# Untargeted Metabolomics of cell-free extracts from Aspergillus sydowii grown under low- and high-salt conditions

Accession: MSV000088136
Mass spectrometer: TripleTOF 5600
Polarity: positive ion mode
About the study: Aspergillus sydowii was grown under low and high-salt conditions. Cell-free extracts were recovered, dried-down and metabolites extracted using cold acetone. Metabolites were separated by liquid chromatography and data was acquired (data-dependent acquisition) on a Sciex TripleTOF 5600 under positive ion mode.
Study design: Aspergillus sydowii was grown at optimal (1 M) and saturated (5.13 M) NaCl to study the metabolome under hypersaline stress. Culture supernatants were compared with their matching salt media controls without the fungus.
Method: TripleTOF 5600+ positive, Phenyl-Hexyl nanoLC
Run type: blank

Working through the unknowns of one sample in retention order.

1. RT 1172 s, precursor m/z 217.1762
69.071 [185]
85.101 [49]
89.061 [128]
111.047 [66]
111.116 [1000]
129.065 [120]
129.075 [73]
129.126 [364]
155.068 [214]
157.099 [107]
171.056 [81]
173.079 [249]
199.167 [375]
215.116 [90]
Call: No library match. Formula: undetermined. Neutral losses: H2O to 199.167. By mass alone: 111.116 C8H15+, 69.071 C5H9+.

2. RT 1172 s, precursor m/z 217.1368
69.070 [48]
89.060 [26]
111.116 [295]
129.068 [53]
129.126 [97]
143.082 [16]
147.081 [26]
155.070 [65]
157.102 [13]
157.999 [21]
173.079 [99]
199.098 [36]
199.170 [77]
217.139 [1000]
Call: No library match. Formula: undetermined. By mass alone: 111.116 C8H15+, 69.070 C5H9+.

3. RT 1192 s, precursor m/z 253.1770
141.053 [113]
151.114 [31]
179.106 [82] C11H15O2+ (loss of C4H10O)
183.063 [35]
197.116 [1000] C11H17O3+ (loss of C4H8)
233.130 [33]
235.148 [114]
235.168 [34]
235.195 [40]
253.178 [746] C15H25O3+ precursor
Call: C15H25O3+; most likely C15H24O3 as [M+H]+. No structure assigned. This scan alone may not settle the call. (p = 0.84)

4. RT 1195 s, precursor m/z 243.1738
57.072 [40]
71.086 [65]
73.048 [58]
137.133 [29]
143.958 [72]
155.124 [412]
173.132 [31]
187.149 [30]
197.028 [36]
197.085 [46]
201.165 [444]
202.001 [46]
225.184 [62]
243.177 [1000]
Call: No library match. Formula: undetermined. Neutral losses: C2H2O to 201.165. By mass alone: 71.086 C5H11+.

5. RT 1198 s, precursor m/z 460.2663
119.085 [1000] C9H11+
129.057 [50] C6H9O3+
133.069 [25]
135.078 [337]
147.064 [87] C6H11O4+
281.135 [212]
415.210 [847] C24H31O6+ (loss of C2H7N)
415.248 [62] C25H35O5+ (loss of CH3NO)
Call: Tentative composition C26H38NO6+. (p = 0.59)

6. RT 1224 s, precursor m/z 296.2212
107.050 [96] C7H7O+
149.024 [63]
149.057 [281]
158.978 [69]
166.005 [146]
167.070 [1000] C9H11O3+
184.017 [191]
188.017 [61]
208.021 [60]
223.134 [282] C13H19O3+ (loss of C4H11N)
233.137 [136]
240.080 [80]
278.202 [80]
279.236 [126]
Call: Tentative composition C17H30NO3+. (p = 0.80)

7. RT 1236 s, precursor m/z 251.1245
120.056 [51]
121.028 [243] C7H5O2+
139.038 [998] C7H7O3+
149.023 [1000] C8H5O3+
163.071 [49]
177.051 [553]
181.064 [52] C13H9O+ (loss of CH10O3)
193.006 [43]
195.091 [43]
205.027 [125]
205.132 [70]
217.138 [271]
219.159 [129]
233.139 [287]
Call: C14H19O4+; most likely C14H18O4 as [M+H]+. No structure assigned. Class: Benzene and substituted derivatives. This scan alone may not settle the call. (p = 0.88)

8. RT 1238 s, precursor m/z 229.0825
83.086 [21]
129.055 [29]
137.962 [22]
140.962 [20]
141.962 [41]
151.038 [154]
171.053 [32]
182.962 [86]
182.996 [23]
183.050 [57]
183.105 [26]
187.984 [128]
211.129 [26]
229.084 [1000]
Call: Tentative composition C12H14NaO3+.
